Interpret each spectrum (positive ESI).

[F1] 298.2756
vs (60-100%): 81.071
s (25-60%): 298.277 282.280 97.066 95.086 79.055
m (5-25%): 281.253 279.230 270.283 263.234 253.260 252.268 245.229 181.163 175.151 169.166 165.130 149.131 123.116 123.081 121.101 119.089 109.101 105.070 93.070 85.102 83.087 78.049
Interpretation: Ion C18H36NO2+, likely [M+H]+ of C18H35NO2; structure open. Observed at 3.1 min.
Annotated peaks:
79.055 C6H7+
81.071 C6H9+
83.087 C6H11+
85.102 C6H13+
93.070 C7H9+
95.086 C7H11+
97.066 C6H9O+
105.070 C8H9+
109.101 C8H13+
121.101 C9H13+
123.081 C8H11O+
123.116 C9H15+
149.131 C11H17+
252.268 C17H34N+
298.277 C18H36NO2+ precursor

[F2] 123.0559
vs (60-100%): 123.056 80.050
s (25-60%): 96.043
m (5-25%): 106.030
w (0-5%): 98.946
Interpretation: Likely Nicotinamide, NC(=O)c1cccnc1 (C6H6N2O, [M+H]+). Class: Pyridines and derivatives. Observed at 3.4 min.
Possible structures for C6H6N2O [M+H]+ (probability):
87% Nicotinamide, NC(=O)c1cccnc1
13% something else
Annotated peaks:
80.050 C5H6N+
96.043 C5H6NO+
106.030 C6H4NO+
123.056 C6H7N2O+ precursor

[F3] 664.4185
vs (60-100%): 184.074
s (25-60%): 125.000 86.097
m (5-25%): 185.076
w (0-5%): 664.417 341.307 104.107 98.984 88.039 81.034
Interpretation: Best ion formula, uncertain: C33H63NO10P+. Observed at 3.3 min.
Annotated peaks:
81.034 C5H5O+
86.097 C5H12N+
664.417 C33H63NO10P+ precursor

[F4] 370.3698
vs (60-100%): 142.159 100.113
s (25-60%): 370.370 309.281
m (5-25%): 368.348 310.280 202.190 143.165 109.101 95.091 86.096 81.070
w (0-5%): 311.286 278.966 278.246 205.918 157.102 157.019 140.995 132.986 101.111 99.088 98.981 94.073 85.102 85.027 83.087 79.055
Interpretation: Formula candidates: C23H48NO2+ 0.58. If right, neutral C23H47NO2, [M+H]+. Assuming C23H48NO2+: assigned ions: 142.159 C9H20N+, 109.101 C8H13+, 100.113 C6H14N+, 86.096 C5H12N+, 83.087 C6H11+, 81.070 C6H9+. Observed at 3.2 min.

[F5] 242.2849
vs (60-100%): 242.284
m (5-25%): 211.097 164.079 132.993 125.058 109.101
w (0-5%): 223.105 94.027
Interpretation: Best ion formula, uncertain: C16H36N+. Observed at 3.1 min.

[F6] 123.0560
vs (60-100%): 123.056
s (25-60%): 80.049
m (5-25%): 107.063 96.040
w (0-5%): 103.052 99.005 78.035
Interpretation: Ion C6H7N2O+, likely [M+H]+ of C6H6N2O; structure open. This scan alone may not settle the call. Observed at 3.3 min.
Possible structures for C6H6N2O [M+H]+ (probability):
43% Nicotinamide, NC(=O)c1cccnc1
12% Isonicotinamide, NC(=O)c1ccncc1
45% something else
Annotated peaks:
78.035 C5H4N+
80.049 C5H6N+
123.056 C6H7N2O+ precursor

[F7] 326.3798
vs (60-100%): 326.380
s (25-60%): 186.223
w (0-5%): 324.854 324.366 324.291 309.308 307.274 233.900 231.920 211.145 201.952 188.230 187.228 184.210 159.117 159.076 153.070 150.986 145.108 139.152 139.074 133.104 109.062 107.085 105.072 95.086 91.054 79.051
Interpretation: Tentatively Didecyl-dimethylammonium, CCCCCCCCCC[N+](C)(C)CCCCCCCCCC or a related isomer (C22H48N, [M]+). Observed at 3.3 min.
Possible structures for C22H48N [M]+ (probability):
56% Didecyl-dimethylammonium, CCCCCCCCCC[N+](C)(C)CCCCCCCCCC
44% something else
Annotated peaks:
186.223 C12H28N+
326.380 C22H48N+ precursor

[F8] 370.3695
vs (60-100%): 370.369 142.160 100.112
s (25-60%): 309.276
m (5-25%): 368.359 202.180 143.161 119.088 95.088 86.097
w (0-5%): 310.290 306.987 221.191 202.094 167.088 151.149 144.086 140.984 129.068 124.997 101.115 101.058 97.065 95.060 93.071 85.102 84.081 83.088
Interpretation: Formula candidates: C23H48NO2+ 0.67. If right, neutral C23H47NO2, [M+H]+. Assuming C23H48NO2+: fragments: 202.180 C11H24NO2+, 151.149 C11H19+, 142.160 C9H20N+, 100.112 C6H14N+, 86.097 C5H12N+. Observed at 3.2 min.

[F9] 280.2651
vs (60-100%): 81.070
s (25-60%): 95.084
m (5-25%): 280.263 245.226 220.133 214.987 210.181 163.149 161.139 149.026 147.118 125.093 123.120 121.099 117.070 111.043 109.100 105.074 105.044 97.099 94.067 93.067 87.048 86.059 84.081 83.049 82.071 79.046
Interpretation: The ion is C18H34NO+. Observed at 3.5 min.
Annotated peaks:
81.070 C6H9+
83.049 C5H7O+
84.081 C5H10N+
86.059 C4H8NO+
95.084 C7H11+
109.100 C8H13+
117.070 C9H9+
147.118 C11H15+
163.149 C12H19+
245.226 C18H29+
280.263 C18H34NO+ precursor

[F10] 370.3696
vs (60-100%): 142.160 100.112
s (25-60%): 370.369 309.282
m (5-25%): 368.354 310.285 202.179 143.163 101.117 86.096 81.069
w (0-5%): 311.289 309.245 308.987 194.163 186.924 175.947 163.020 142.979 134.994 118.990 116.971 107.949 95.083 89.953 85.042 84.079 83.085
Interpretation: Formula candidates: C23H48NO2+ 0.67. If right, neutral C23H47NO2, [M+H]+. Assuming C23H48NO2+: fragments: 202.179 C11H24NO2+, 142.160 C9H20N+, 100.112 C6H14N+, 86.096 C5H12N+, 81.069 C6H9+. Observed at 3.2 min.

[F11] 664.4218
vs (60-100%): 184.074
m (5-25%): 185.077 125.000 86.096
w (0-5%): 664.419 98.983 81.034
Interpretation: Best ion formula, uncertain: C33H63NO10P+. Observed at 3.3 min.
Annotated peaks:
86.096 C5H12N+
664.419 C33H63NO10P+ precursor

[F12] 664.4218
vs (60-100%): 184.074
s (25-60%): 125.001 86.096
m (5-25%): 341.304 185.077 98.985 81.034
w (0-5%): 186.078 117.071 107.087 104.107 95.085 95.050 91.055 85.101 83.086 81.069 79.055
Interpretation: Best ion formula, uncertain: C33H63NO10P+. Observed at 3.4 min.
Annotated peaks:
81.034 C5H5O+
86.096 C5H12N+
98.985 H4O4P+
341.304 C21H41O3+

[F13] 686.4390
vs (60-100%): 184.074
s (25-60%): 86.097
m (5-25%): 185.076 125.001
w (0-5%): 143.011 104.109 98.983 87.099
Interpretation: Best ion formula, uncertain: C36H65NO9P+. Class: Glycerophospholipids. Observed at 3.5 min.
Annotated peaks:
86.097 C5H12N+

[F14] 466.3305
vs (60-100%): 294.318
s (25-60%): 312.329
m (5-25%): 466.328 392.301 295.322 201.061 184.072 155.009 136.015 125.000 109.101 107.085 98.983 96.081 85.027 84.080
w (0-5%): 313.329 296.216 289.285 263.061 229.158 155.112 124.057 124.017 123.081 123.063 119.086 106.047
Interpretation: Probably LPE O-18:1, C23H48NO6P, as [M+H]+. Observed at 3.3 min.
Annotated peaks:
84.080 C5H10N+
85.027 C4H5O2+
96.081 C6H10N+
98.983 H4O4P+
107.085 C8H11+
109.101 C8H13+
123.081 C8H11O+
136.015 C3H7NO3P+
155.009 C3H8O5P+
229.158 C16H21O+
294.318 C20H40N+
312.329 C20H42NO+
466.328 C23H49NO6P+ precursor

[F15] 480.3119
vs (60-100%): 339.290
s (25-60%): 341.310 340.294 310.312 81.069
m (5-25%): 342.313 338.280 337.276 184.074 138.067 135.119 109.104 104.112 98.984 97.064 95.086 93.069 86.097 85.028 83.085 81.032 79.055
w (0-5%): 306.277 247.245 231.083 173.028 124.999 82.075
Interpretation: The ion is C23H47NO7P+. Class: Glycerophospholipids. This scan alone may not settle the call. Observed at 3.4 min.
Annotated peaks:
79.055 C6H7+
81.032 C5H5O+
81.069 C6H9+
83.085 C6H11+
85.028 C4H5O2+
86.097 C5H12N+
93.069 C7H9+
95.086 C7H11+
97.064 C6H9O+
98.984 H4O4P+
306.277 C20H36NO+
310.312 C20H40NO+
337.276 C21H37O3+
339.290 C21H39O3+

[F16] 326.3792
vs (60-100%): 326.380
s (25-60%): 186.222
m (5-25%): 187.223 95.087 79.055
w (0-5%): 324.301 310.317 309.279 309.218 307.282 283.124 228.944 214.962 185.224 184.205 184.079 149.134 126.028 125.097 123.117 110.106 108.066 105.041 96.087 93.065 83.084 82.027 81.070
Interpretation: Best ion formula, uncertain: C22H48N+. Class: Organonitrogen compounds. Observed at 3.3 min.
Annotated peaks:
184.205 C12H26N+
186.222 C12H28N+
326.380 C22H48N+ precursor

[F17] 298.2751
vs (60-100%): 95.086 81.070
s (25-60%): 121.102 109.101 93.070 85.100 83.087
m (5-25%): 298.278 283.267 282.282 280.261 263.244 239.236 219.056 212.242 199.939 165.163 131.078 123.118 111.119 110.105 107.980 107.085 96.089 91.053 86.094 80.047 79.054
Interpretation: Ion C18H36NO2+, likely [M+H]+ of C18H35NO2; structure open. Observed at 3.2 min.
Possible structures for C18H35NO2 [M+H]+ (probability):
18% N-(2-oxoethyl)hexadecanamide, CCCCCCCCCCCCCCCC(=O)NCC=O
3% 3-oxooctadecanamide, CCCCCCCCCCCCCCCC(=O)CC(N)=O
79% something else
Annotated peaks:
79.054 C6H7+
81.070 C6H9+
83.087 C6H11+
85.100 C6H13+
91.053 C7H7+
93.070 C7H9+
95.086 C7H11+
107.085 C8H11+
109.101 C8H13+
121.102 C9H13+
123.118 C9H15+
165.163 C12H21+
239.236 C16H31O+
280.261 C18H34NO+

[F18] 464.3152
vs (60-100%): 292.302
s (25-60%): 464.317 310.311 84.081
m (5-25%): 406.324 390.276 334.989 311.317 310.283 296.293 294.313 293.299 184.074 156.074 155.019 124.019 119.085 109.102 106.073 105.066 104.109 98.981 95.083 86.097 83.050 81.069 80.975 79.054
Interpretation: Tentatively the lipid LPE O-18:2 (C23H46NO6P, [M+H]+). Observed at 3.1 min.
Annotated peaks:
79.054 C6H7+
80.975 H2O3P+
81.069 C6H9+
83.050 C5H7O+
84.081 C5H10N+
86.097 C5H12N+
109.102 C8H13+
119.085 C9H11+
292.302 C20H38N+
294.313 C20H40N+
296.293 C19H38NO+
310.311 C20H40NO+
390.276 C20H41NO4P+
464.317 C23H47NO6P+ precursor

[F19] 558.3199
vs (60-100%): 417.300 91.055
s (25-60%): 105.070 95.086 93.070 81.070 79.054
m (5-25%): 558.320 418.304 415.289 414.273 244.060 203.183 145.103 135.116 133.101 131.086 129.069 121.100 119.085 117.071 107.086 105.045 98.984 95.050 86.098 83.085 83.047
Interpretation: Best ion formula, uncertain: C28H49NO8P+. Observed at 3.2 min.
Annotated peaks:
79.054 C6H7+
81.070 C6H9+
83.085 C6H11+
86.098 C5H12N+
91.055 C7H7+
93.070 C7H9+
95.050 C6H7O+
95.086 C7H11+
98.984 H4O4P+
105.070 C8H9+
107.086 C8H11+
117.071 C9H9+
119.085 C9H11+
121.100 C9H13+
129.069 C10H9+
131.086 C10H11+
133.101 C10H13+
135.116 C10H15+
145.103 C11H13+
417.300 C26H41O4+
558.320 C28H49NO8P+ precursor

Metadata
Sample origin: Mus musculus
Acquired on: maXis
Preparation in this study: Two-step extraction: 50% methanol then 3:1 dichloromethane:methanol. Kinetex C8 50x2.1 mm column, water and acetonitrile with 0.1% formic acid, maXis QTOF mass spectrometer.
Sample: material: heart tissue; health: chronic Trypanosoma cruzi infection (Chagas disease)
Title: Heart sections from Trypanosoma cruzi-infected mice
